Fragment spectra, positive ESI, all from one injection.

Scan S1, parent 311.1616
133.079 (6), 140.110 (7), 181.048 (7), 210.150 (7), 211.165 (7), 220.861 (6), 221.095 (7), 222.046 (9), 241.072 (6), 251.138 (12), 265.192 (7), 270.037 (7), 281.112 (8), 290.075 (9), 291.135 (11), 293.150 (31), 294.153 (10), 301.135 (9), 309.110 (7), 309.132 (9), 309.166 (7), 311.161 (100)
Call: Neutral losses: H2O to 293.150, C2H4O2 to 251.138. Formula candidates: C15H23N2O5+, score 0.35. RT 2.6 min.

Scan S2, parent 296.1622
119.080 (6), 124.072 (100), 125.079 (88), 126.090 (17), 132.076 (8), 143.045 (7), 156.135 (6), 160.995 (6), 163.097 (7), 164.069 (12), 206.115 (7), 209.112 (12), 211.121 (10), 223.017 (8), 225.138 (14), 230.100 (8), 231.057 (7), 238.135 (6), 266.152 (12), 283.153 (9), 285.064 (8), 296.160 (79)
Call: Neutral losses: CH2O to 266.152. Fragments with one fitting formula: 119.080 C4H11N2O2+. RT 3.1 min.

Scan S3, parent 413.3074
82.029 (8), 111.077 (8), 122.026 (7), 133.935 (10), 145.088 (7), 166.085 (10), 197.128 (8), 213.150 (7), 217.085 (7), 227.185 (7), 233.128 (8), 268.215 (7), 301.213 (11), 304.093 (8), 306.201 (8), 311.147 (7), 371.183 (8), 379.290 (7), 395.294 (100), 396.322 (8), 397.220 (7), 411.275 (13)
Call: Neutral losses: H2O to 395.294. Fragments with one fitting formula: 82.029 C4H4NO+. RT 4.1 min.

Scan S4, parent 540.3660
161.131 (7, C12H17+), 166.084 (30, C9H12NO2+), 173.129 (9), 201.157 (13), 203.144 (10, C14H19O+), 213.063 (7), 227.125 (7, C12H19O4+), 241.197 (7), 258.165 (8), 339.266 (41, C24H35O+), 340.271 (11), 341.290 (7), 459.144 (7), 472.570 (7), 504.349 (100, C33H46NO3+ loss of 2 H2O), 505.354 (50), 506.349 (11), 507.586 (8), 515.101 (7), 522.361 (37, C33H48NO4+ loss of H2O), 523.364 (17), 537.233 (7)
Call: C33H50NO5+; most likely C33H49NO5 as [M+H]+. No structure assigned. RT 4.3 min.

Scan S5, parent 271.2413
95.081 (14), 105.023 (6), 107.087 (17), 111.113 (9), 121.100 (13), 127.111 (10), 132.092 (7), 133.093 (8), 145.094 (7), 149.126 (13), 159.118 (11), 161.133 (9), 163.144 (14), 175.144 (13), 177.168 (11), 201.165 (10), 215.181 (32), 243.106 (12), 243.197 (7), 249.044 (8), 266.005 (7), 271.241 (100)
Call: Best ion formula, uncertain: C20H31+. RT 4.5 min.

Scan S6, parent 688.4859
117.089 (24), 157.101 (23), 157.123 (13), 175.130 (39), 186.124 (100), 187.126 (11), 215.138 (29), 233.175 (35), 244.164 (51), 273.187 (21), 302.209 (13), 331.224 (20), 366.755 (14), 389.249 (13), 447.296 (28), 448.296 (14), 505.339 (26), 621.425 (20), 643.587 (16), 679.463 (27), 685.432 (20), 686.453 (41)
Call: Fragments with one fitting formula: 157.123 C9H17O2+, 157.101 C12H13+. RT 5.8 min.

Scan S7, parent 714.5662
118.065 (5, C8H8N+), 125.137 (6), 161.133 (6, C12H17+), 166.127 (6), 203.187 (7), 217.013 (5), 229.160 (7, C16H21O+), 237.104 (5), 269.135 (6, C14H21O5+), 295.153 (6, C16H23O5+), 339.275 (8), 403.326 (6), 414.302 (100, C26H40NO3+), 415.246 (6, C25H35O5+), 415.303 (42), 525.417 (7, C31H57O6+ loss of C13H19N), 551.329 (6), 643.119 (7), 711.422 (9), 711.478 (11), 711.554 (8), 712.512 (7)
Call: Best ion formula, uncertain: C44H76NO6+. RT 5.8 min.
Possible structures for C44H75NO6 [M+H]+ (probability): 0.12 CCCCCCCCC=CCCCCCCCC(=O)OC1CCC2(C)C(CCC3C2CC(O)C2(C)C(C(C)CCC(=O)NCC(=O)O)CCC32)C1 (in silico); 0.88 not listed

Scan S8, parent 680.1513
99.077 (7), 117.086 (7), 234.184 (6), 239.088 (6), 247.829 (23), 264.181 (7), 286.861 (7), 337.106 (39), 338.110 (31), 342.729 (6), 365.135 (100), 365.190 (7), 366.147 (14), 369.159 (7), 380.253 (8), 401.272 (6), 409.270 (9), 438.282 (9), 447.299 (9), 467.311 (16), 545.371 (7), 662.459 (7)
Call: No confident match or formula. RT 6.3 min.

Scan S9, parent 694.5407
121.099 (6, C9H13+), 137.103 (5), 158.083 (4), 160.120 (5), 161.129 (5), 198.111 (5, C10H16NO3+), 211.105 (4), 243.217 (4), 273.188 (9), 280.207 (5, C20H26N+), 311.290 (5, C20H39O2+), 316.805 (5), 321.237 (5), 339.269 (15, C24H35O+), 360.334 (5), 414.301 (100, C26H40NO3+), 415.301 (23), 416.298 (6), 503.322 (6), 505.351 (5), 680.951 (5), 691.109 (5)
Call: Best ion formula, uncertain: C44H72NO5+. RT 6.4 min.

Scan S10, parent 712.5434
101.065 (7), 145.115 (5), 163.146 (6), 167.035 (5), 173.134 (9), 177.125 (6, C12H17O+), 264.180 (6, C12H26NO5+), 296.244 (7), 297.247 (5), 337.150 (7), 340.271 (7), 414.299 (100, C26H40NO3+), 415.210 (5, C24H31O6+), 415.303 (53, C23H43O6+), 432.327 (11, C23H46NO6+), 459.853 (6), 571.068 (7), 695.550 (12), 698.770 (7), 709.363 (8), 709.484 (10), 710.477 (11)
Call: C44H74NO6+; most likely C44H73NO6 as [M+H]+. No structure assigned. A better scan would help confirm this. RT 6.5 min.
Possible structures for C44H73NO6 [M+H]+ (probability): 0.35 CCCCCC=CCC=CCCCCCCCC(=O)OC1CCC2(C)C(CCC3C2CC(O)C2(C)C(C(C)CCC(=O)NCC(=O)O)CCC32)C1; 0.65 not listed

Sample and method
Source: Homo sapiens
Acquired on: maXis
Clinical group: healthy
Material: feces
Dataset: DrugMetabolism
Repository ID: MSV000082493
